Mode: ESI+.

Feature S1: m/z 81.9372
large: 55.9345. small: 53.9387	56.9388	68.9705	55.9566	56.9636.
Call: Reads as inorganic or metal-containing ion. Confidence 0.80. Eluted at 1.2 min.

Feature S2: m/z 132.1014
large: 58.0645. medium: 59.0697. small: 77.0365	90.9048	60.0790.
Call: Composition C6H14NO2+; not identified further. A better scan would help confirm this. Confidence 0.98. Eluted at 1.2 min.
Possible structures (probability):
- Alanine betaine, CC(C(=O)[O-])[N+](C)(C)C as [M+H]+: 0.26
- (2-methoxy-2-oxoethyl)-trimethylazanium, COC(=O)C[N+](C)(C)C as [M]+: 0.05
- Beta-alanine betaine, C[N+](C)(C)CCC(=O)[O-] as [M+H]+: 0.04
- (3-hydroxy-2-oxopropyl)-trimethylazanium, C[N+](C)(C)CC(=O)CO as [M]+: 0.03
- not listed: 0.62
Fragment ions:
- m/z 58.0645 C3H8N+
- m/z 60.0790 C3H10N+

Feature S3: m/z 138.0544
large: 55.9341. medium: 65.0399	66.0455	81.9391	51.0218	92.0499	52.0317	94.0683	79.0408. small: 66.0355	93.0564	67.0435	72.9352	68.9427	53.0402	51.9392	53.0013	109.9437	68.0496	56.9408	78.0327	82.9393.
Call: Composition C7H8NO2+; not identified further. Likely class: Pyridines and derivatives. Confidence 1.00. Eluted at 1.1 min.
Fragment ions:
- m/z 51.0218 C4H3+
- m/z 53.0013 C3HO+
- m/z 53.0402 C4H5+
- m/z 65.0399 C5H5+
- m/z 66.0355 C4H4N+
- m/z 78.0327 C5H4N+
- m/z 92.0499 C6H6N+

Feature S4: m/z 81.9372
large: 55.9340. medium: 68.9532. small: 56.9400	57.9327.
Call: Reads as inorganic or metal-containing ion. Confidence 0.80. Eluted at 1.2 min.

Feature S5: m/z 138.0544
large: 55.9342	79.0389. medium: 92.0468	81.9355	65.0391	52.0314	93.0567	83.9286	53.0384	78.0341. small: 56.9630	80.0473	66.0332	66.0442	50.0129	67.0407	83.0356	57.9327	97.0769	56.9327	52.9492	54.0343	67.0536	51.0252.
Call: Composition C7H8NO2+; not identified further. A better scan would help confirm this. Some main peaks are unassigned, so the spectrum may be mixed. Eluted at 1.1 min.

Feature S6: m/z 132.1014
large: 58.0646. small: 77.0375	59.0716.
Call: C6H14NO2+; most likely C6H13NO2 as [M+H]+. No structure assigned. Confidence 0.74. Eluted at 1.4 min.
Possible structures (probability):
- Alanine betaine, CC(C(=O)[O-])[N+](C)(C)C as [M+H]+: 0.33
- (2-methoxy-2-oxoethyl)-trimethylazanium, COC(=O)C[N+](C)(C)C as [M]+: 0.07
- Beta-alanine betaine, C[N+](C)(C)CCC(=O)[O-] as [M+H]+: 0.04
- (3-hydroxy-2-oxopropyl)-trimethylazanium, C[N+](C)(C)CC(=O)CO as [M]+: 0.04
- not listed: 0.52
Fragment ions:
- m/z 58.0646 C3H8N+

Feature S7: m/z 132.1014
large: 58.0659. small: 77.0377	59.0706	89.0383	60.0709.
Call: Composition C6H14NO2+; not identified further. A better scan would help confirm this. Confidence 0.98. Eluted at 1.4 min.
Possible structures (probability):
- Alanine betaine, CC(C(=O)[O-])[N+](C)(C)C as [M+H]+: 0.30
- (2-methoxy-2-oxoethyl)-trimethylazanium, COC(=O)C[N+](C)(C)C as [M]+: 0.06
- Beta-alanine betaine, C[N+](C)(C)CCC(=O)[O-] as [M+H]+: 0.04
- (3-hydroxy-2-oxopropyl)-trimethylazanium, C[N+](C)(C)CC(=O)CO as [M]+: 0.03
- not listed: 0.57
Fragment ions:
- m/z 58.0659 C3H8N+

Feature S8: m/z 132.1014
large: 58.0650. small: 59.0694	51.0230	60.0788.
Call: [M+H]+ of C6H13NO2; a weak lead is Beta-alanine betaine, C[N+](C)(C)CCC(=O)[O-] or something close to it. Likely class: Organonitrogen compounds. Confidence 0.52. Eluted at 1.6 min.
Possible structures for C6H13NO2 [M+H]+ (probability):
- Beta-alanine betaine, C[N+](C)(C)CCC(=O)[O-]: 0.52
- not listed: 0.48
Fragment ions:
- m/z 51.0230 C4H3+
- m/z 58.0650 C3H8N+
- m/z 60.0788 C3H10N+

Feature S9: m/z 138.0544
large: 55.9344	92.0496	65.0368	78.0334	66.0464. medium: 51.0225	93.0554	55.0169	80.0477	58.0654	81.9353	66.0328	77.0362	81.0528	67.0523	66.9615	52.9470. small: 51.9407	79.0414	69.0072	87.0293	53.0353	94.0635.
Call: Composition C7H8NO2+; not identified further. Likely class: Pyridines and derivatives. Confidence 1.00. Eluted at 2.1 min.
Fragment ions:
- m/z 51.0225 C4H3+
- m/z 55.0169 C3H3O+
- m/z 65.0368 C5H5+
- m/z 66.0328 C4H4N+
- m/z 78.0334 C5H4N+
- m/z 80.0477 C5H6N+
- m/z 92.0496 C6H6N+
- m/z 94.0635 C6H8N+

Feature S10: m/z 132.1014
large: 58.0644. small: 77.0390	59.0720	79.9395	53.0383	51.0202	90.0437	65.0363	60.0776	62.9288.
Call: Composition C6H14NO2+; not identified further. A better scan would help confirm this. Confidence 0.98. Eluted at 2.5 min.
Possible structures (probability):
- Alanine betaine, CC(C(=O)[O-])[N+](C)(C)C as [M+H]+: 0.30
- (2-methoxy-2-oxoethyl)-trimethylazanium, COC(=O)C[N+](C)(C)C as [M]+: 0.06
- Beta-alanine betaine, C[N+](C)(C)CCC(=O)[O-] as [M+H]+: 0.04
- (3-hydroxy-2-oxopropyl)-trimethylazanium, C[N+](C)(C)CC(=O)CO as [M]+: 0.03
- not listed: 0.57
Fragment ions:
- m/z 53.0383 C4H5+
- m/z 58.0644 C3H8N+

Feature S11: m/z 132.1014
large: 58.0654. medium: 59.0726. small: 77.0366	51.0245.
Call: C6H14NO2+; most likely C6H13NO2 as [M+H]+. No structure assigned. Confidence 0.74. Eluted at 2.4 min.
Possible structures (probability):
- Alanine betaine, CC(C(=O)[O-])[N+](C)(C)C as [M+H]+: 0.33
- (2-methoxy-2-oxoethyl)-trimethylazanium, COC(=O)C[N+](C)(C)C as [M]+: 0.07
- Beta-alanine betaine, C[N+](C)(C)CCC(=O)[O-] as [M+H]+: 0.04
- (3-hydroxy-2-oxopropyl)-trimethylazanium, C[N+](C)(C)CC(=O)CO as [M]+: 0.04
- not listed: 0.52
Fragment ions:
- m/z 51.0245 C4H3+
- m/z 58.0654 C3H8N+

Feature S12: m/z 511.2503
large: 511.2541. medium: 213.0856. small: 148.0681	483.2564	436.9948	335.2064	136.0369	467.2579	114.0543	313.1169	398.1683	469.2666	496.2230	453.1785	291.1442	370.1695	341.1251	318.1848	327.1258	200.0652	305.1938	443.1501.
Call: Neutral losses: CO to 483.2564, CO2 to 467.2579. Eluted at 2.3 min.

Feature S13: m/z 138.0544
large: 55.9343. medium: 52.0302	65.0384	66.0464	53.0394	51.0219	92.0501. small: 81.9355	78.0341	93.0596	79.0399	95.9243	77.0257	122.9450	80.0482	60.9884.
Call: Composition C7H8NO2+; not identified further. Likely class: Pyridines and derivatives. Confidence 1.00. Eluted at 1.1 min.
Fragment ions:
- m/z 51.0219 C4H3+
- m/z 53.0394 C4H5+
- m/z 65.0384 C5H5+
- m/z 78.0341 C5H4N+
- m/z 80.0482 C5H6N+
- m/z 92.0501 C6H6N+

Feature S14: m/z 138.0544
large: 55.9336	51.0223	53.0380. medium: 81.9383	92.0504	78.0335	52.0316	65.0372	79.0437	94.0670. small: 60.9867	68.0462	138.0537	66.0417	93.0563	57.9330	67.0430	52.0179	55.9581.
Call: Composition C7H8NO2+; not identified further. Likely class: Pyridines and derivatives. Confidence 1.00. Eluted at 1.2 min.
Fragment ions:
- m/z 51.0223 C4H3+
- m/z 52.0179 C3H2N+
- m/z 53.0380 C4H5+
- m/z 65.0372 C5H5+
- m/z 78.0335 C5H4N+
- m/z 92.0504 C6H6N+
- m/z 138.0537 C7H8NO2+ precursor

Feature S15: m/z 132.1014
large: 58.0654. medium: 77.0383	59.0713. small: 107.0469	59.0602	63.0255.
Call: C6H14NO2+; most likely C6H13NO2 as [M+H]+. No structure assigned. Confidence 0.86. Eluted at 1.2 min.
Fragment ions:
- m/z 58.0654 C3H8N+

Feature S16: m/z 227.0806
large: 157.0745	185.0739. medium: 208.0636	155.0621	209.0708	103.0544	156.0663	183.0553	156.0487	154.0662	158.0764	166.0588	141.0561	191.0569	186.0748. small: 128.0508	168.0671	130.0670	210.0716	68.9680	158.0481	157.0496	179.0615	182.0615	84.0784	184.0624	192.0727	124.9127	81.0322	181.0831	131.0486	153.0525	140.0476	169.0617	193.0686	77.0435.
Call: C13H11N2O2+; most likely C13H10N2O2 as [M+H]+. No structure assigned. A better scan would help confirm this. Confidence 0.76. Eluted at 2.0 min.
Fragment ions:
- m/z 81.0322 C5H5O+
- m/z 103.0544 C8H7+
- m/z 128.0508 C9H6N+
- m/z 131.0486 C9H7O+
- m/z 140.0476 C10H6N+
- m/z 154.0662 C11H8N+
- m/z 157.0745 C10H9N2+
- m/z 179.0615 C12H7N2+
- m/z 182.0615 C12H8NO+
- m/z 183.0553 C11H7N2O+
- m/z 209.0708 C13H9N2O+

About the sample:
Organisms in the study include: Scopulariopsis sp, Beauveria sp.
Instrument: 6545 Quadrupole Time-of-Flight
Study design: Extracts of many fungi co-isolated from a mullet fish gut were compared by GNPS molecular networking to find producers of scopularide lipodepsipeptides. The runs are extracts of different fungal isolates, with no replicated comparison groups.
Strain: CMB-F333
Material: fungal culture extract
Extract: ethyl acetate
Data set: FISH LIBRARY Lipodepsipeptides
